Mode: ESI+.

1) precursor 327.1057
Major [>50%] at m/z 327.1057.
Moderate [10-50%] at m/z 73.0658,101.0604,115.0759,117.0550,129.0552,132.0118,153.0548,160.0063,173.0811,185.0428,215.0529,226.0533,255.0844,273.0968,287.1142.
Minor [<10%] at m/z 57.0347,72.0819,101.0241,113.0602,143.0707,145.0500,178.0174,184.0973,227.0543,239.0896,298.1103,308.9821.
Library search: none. No formula scored well. Fragments with one fitting formula: 129.0552 C6H9O3+, 117.0550 C5H9O3+, 115.0759 C6H11O2+, 113.0602 C6H9O2+, 101.0604 C5H9O2+, 101.0241 C4H5O3+, 73.0658 C4H9O+, 72.0819 C4H10N+. Retention time: 273 s.

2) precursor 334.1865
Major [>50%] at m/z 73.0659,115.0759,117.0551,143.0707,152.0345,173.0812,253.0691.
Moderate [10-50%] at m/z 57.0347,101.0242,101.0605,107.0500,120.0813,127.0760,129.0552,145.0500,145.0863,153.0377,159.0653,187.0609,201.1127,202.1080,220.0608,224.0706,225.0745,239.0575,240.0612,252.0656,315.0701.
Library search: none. No formula scored well. Fragments with one fitting formula: 129.0552 C6H9O3+, 127.0760 C7H11O2+, 120.0813 C8H10N+, 117.0551 C5H9O3+, 115.0759 C6H11O2+, 107.0500 C7H7O+, 101.0605 C5H9O2+, 101.0242 C4H5O3+, 73.0659 C4H9O+. Often a marker: 120.0813 (phenylalanine immonium); isomers are possible. Retention time: 273 s.

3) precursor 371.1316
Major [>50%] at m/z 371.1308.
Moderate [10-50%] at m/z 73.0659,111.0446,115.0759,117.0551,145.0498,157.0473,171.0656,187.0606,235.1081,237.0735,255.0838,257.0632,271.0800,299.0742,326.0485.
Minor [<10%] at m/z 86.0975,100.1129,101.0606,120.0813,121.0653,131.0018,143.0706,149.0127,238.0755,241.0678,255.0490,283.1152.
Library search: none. No formula scored well. Fragments with one fitting formula: 121.0653 C8H9O+, 120.0813 C8H10N+, 117.0551 C5H9O3+, 115.0759 C6H11O2+, 111.0446 C6H7O2+, 101.0606 C5H9O2+, 100.1129 C6H14N+, 86.0975 C5H12N+, 73.0659 C4H9O+. Often a marker: 120.0813 (phenylalanine immonium); isomers are possible. Retention time: 277 s.

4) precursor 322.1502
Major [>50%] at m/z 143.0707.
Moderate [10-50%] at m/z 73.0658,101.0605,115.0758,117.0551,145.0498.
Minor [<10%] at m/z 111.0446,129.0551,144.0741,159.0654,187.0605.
Tentative composition C13H24NO8+. Confidence 0.55. Retention time: 274 s.
Assigned peaks: 73.0658 = C4H9O+ | 101.0605 = C5H9O2+ | 111.0446 = C6H7O2+ | 115.0758 = C6H11O2+ | 117.0551 = C5H9O3+ | 129.0551 = C6H9O3+ | 145.0498 = C6H9O4+ | 159.0654 = C7H11O4+ | 187.0605 = C8H11O5+

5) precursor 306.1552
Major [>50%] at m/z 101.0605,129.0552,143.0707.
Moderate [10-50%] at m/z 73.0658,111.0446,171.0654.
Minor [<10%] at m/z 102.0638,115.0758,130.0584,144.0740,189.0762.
Tentative composition C13H24NO7+. Confidence 0.59. Retention time: 282 s.
Assigned peaks: 73.0658 = C4H9O+ | 101.0605 = C5H9O2+ | 111.0446 = C6H7O2+ | 115.0758 = C6H11O2+ | 129.0552 = C6H9O3+ | 171.0654 = C8H11O4+ | 189.0762 = C8H13O5+

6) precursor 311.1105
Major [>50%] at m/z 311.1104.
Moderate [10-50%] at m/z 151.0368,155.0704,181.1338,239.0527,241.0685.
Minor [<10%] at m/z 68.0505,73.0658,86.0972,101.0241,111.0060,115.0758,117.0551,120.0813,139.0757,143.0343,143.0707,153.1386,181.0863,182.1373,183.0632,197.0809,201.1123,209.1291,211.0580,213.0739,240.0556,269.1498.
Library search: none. No formula scored well. Fragments with one fitting formula: 120.0813 C8H10N+, 117.0551 C5H9O3+, 101.0241 C4H5O3+, 86.0972 C5H12N+, 73.0658 C4H9O+, 68.0505 C4H6N+. Often a marker: 86.0972 (leucine or isoleucine immonium); isomers are possible. Retention time: 275 s.

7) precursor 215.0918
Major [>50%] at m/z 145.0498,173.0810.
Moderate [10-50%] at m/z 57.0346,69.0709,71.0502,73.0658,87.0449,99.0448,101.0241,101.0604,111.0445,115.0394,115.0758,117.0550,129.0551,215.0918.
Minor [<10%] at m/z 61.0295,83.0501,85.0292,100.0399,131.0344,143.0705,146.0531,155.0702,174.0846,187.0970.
Tentative composition C10H15O5+. Confidence 0.83. Retention time: 274 s.
Assigned peaks: 57.0346 = C3H5O+ | 61.0295 = C2H5O2+ | 69.0709 = C5H9+ | 71.0502 = C4H7O+ | 73.0658 = C4H9O+ | 83.0501 = C5H7O+ | 85.0292 = C4H5O2+ | 87.0449 = C4H7O2+ | 99.0448 = C5H7O2+ | 101.0241 = C4H5O3+ | 101.0604 = C5H9O2+ | 111.0445 = C6H7O2+ | 115.0394 = C5H7O3+ | 115.0758 = C6H11O2+ | 117.0550 = C5H9O3+ | 129.0551 = C6H9O3+ | 131.0344 = C5H7O4+ | 145.0498 = C6H9O4+ | 155.0702 = C8H11O3+ | 173.0810 = C8H13O4+ | 187.0970 = C9H15O4+ | 215.0918 = precursor

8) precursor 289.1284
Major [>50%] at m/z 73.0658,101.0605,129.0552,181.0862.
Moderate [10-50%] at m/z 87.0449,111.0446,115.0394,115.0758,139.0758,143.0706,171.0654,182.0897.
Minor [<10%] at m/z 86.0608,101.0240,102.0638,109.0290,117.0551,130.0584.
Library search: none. Formula candidates: C13H21O7+ 0.81. If right, neutral C13H20O7, [M+H]+. If C13H21O7+: fragment formulas: 181.0862 C10H13O3+, 171.0654 C8H11O4+, 139.0758 C8H11O2+, 129.0552 C6H9O3+, 117.0551 C5H9O3+, 115.0758 C6H11O2+, 115.0394 C5H7O3+, 111.0446 C6H7O2+, 109.0290 C6H5O2+, 101.0605 C5H9O2+, 101.0240 C4H5O3+, 87.0449 C4H7O2+, 73.0658 C4H9O+. Retention time: 274 s.

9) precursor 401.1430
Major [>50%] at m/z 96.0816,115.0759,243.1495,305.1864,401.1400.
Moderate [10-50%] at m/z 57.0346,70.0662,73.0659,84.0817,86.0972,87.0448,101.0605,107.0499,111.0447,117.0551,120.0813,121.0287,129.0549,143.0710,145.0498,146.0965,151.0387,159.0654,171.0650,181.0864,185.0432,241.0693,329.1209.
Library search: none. No formula scored well. Fragments with one fitting formula: 146.0965 C10H12N+, 120.0813 C8H10N+, 117.0551 C5H9O3+, 115.0759 C6H11O2+, 111.0447 C6H7O2+, 107.0499 C7H7O+, 101.0605 C5H9O2+, 96.0816 C6H10N+, 87.0448 C4H7O2+, 86.0972 C5H12N+, 84.0817 C5H10N+, 73.0659 C4H9O+, 70.0662 C4H8N+, 57.0346 C3H5O+. Often a marker: 86.0972 (leucine or isoleucine immonium), 84.0817 (lysine or pipecolate immonium), 70.0662 (proline immonium); isomers are possible. Retention time: 278 s.

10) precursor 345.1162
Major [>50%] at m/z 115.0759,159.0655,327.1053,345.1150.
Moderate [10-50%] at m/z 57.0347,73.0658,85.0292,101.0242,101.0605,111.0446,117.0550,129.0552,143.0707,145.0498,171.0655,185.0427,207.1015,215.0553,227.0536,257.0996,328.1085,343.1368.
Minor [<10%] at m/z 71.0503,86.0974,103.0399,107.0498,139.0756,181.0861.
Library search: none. No formula scored well. Fragments with one fitting formula: 129.0552 C6H9O3+, 117.0550 C5H9O3+, 115.0759 C6H11O2+, 111.0446 C6H7O2+, 107.0498 C7H7O+, 103.0399 C4H7O3+, 101.0605 C5H9O2+, 101.0242 C4H5O3+, 86.0974 C5H12N+, 85.0292 C4H5O2+, 73.0658 C4H9O+, 71.0503 C4H7O+. Retention time: 279 s.

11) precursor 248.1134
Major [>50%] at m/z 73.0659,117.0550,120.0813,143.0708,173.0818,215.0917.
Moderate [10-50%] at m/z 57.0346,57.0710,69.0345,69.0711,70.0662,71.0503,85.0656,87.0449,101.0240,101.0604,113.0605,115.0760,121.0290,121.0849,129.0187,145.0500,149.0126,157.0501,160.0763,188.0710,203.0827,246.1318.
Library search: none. Formula candidates: C10H18NO6+ 0.45. Losses from the precursor: C2H5NO2 to 173.0818, C3H9NO2 to 157.0501. Fragments with one fitting formula: 117.0550 C5H9O3+, 115.0760 C6H11O2+, 113.0605 C6H9O2+, 101.0604 C5H9O2+, 101.0240 C4H5O3+, 87.0449 C4H7O2+, 85.0656 C5H9O+, 73.0659 C4H9O+, 71.0503 C4H7O+, 70.0662 C4H8N+, 69.0345 C4H5O+, 57.0346 C3H5O+. Often a marker: 70.0662 (proline immonium); isomers are possible. Retention time: 280 s.

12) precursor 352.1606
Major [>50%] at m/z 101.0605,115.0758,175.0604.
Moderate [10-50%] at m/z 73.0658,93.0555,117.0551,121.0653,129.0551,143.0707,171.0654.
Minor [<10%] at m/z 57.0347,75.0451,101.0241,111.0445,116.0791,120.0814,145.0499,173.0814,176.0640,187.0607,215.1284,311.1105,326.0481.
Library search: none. No formula scored well. Fragments with one fitting formula: 121.0653 C8H9O+, 117.0551 C5H9O3+, 101.0605 C5H9O2+, 101.0241 C4H5O3+, 93.0555 C3H9O3+, 75.0451 C3H7O2+, 73.0658 C4H9O+. Retention time: 279 s.

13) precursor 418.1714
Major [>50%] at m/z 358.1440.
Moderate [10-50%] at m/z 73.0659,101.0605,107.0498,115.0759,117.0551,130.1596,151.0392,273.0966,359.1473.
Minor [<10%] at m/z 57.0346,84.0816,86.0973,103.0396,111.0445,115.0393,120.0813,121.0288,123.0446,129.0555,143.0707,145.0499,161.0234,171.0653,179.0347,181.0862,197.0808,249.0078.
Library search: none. No formula scored well. Fragments with one fitting formula: 130.1596 C8H20N+, 129.0555 C6H9O3+, 120.0813 C8H10N+, 117.0551 C5H9O3+, 115.0759 C6H11O2+, 107.0498 C7H7O+, 103.0396 C4H7O3+, 101.0605 C5H9O2+, 86.0973 C5H12N+, 73.0659 C4H9O+, 57.0346 C3H5O+. Retention time: 278 s.

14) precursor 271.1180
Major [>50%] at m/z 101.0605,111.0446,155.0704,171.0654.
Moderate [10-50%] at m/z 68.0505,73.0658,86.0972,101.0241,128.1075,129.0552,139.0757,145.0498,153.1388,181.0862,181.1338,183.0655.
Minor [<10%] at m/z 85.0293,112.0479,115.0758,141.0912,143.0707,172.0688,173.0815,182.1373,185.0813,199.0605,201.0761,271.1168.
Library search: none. No formula scored well. Losses from the precursor: C5H8O4 to 139.0757. Fragments with one fitting formula: 129.0552 C6H9O3+, 111.0446 C6H7O2+, 101.0605 C5H9O2+, 101.0241 C4H5O3+, 86.0972 C5H12N+, 85.0293 C4H5O2+, 73.0658 C4H9O+, 68.0505 C4H6N+. Often a marker: 86.0972 (leucine or isoleucine immonium); isomers are possible. Retention time: 280 s.

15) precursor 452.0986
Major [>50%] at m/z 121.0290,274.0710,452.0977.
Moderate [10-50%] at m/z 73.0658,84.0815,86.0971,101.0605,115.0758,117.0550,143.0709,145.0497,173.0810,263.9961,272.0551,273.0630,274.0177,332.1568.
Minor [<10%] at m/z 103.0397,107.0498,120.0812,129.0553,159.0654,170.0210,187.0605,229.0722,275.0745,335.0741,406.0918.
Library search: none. Formula candidates: C20H22NO9S+ 0.20. Fragments with one fitting formula: 129.0553 C6H9O3+, 120.0812 C8H10N+, 117.0550 C5H9O3+, 107.0498 C7H7O+, 103.0397 C4H7O3+, 101.0605 C5H9O2+, 86.0971 C5H12N+, 84.0815 C5H10N+, 73.0658 C4H9O+. Retention time: 278 s.

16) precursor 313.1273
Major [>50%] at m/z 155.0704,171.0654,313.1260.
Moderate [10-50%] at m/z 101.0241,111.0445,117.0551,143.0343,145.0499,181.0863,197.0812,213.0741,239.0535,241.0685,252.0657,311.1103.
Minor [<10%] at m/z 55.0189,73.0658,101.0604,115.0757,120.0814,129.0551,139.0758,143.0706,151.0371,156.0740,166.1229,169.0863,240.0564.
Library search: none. Formula candidates: C15H21O7+ 0.34. Losses from the precursor: C5H8O4 to 181.0863. Fragments with one fitting formula: 120.0814 C8H10N+, 117.0551 C5H9O3+, 111.0445 C6H7O2+, 101.0604 C5H9O2+, 101.0241 C4H5O3+, 73.0658 C4H9O+, 55.0189 C3H3O+. Retention time: 274 s.

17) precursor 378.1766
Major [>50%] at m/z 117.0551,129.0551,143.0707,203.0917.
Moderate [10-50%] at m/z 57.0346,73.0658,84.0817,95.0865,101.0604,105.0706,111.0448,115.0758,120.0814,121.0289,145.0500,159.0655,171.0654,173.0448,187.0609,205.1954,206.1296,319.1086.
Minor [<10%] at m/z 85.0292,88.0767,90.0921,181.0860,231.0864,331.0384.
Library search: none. Formula candidates: C16H28NO9+ 0.68. If C16H28NO9+: assigned ions: 231.0864 C10H15O6+, 203.0917 C9H15O5+, 187.0609 C8H11O5+, 181.0860 C10H13O3+, 173.0448 C7H9O5+, 171.0654 C8H11O4+, 159.0655 C7H11O4+, 145.0500 C6H9O4+, 129.0551 C6H9O3+, 121.0289 C7H5O2+, 117.0551 C5H9O3+, 115.0758 C6H11O2+, 111.0448 C6H7O2+, 105.0706 C8H9+, 101.0604 C5H9O2+, 95.0865 C7H11+, 85.0292 C4H5O2+, 73.0658 C4H9O+, 57.0346 C3H5O+. Retention time: 280 s.

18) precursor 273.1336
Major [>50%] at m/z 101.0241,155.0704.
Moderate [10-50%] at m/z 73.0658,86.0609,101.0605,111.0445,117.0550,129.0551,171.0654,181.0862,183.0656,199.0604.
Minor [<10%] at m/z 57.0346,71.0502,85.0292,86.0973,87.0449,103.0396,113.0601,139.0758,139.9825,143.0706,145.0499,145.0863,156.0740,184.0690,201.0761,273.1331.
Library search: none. No formula scored well. Fragments with one fitting formula: 117.0550 C5H9O3+, 111.0445 C6H7O2+, 103.0396 C4H7O3+, 101.0605 C5H9O2+, 101.0241 C4H5O3+, 87.0449 C4H7O2+, 86.0973 C5H12N+, 86.0609 C4H8NO+, 85.0292 C4H5O2+, 73.0658 C4H9O+, 71.0502 C4H7O+, 57.0346 C3H5O+. Retention time: 272 s.

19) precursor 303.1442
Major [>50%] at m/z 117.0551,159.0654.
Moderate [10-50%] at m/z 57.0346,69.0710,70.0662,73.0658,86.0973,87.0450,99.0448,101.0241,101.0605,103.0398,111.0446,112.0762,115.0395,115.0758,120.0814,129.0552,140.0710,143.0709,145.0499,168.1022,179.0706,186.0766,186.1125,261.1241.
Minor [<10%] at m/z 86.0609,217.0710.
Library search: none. No formula scored well. Fragments with one fitting formula: 129.0552 C6H9O3+, 120.0814 C8H10N+, 117.0551 C5H9O3+, 115.0395 C5H7O3+, 112.0762 C6H10NO+, 111.0446 C6H7O2+, 103.0398 C4H7O3+, 101.0605 C5H9O2+, 101.0241 C4H5O3+, 99.0448 C5H7O2+, 87.0450 C4H7O2+, 86.0973 C5H12N+, 86.0609 C4H8NO+, 73.0658 C4H9O+, 70.0662 C4H8N+, 69.0710 C5H9+. Often a marker: 86.0973 (leucine or isoleucine immonium); isomers are possible. Retention time: 275 s.

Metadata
Source: Fusarium fujikuroi
Acquired on: Q Exactive
Treatment: unconditioned medium control
Medium: high-nitrogen ICI medium (60 mM NH4NO3)
Material: culture extract
Data set: Fusarium
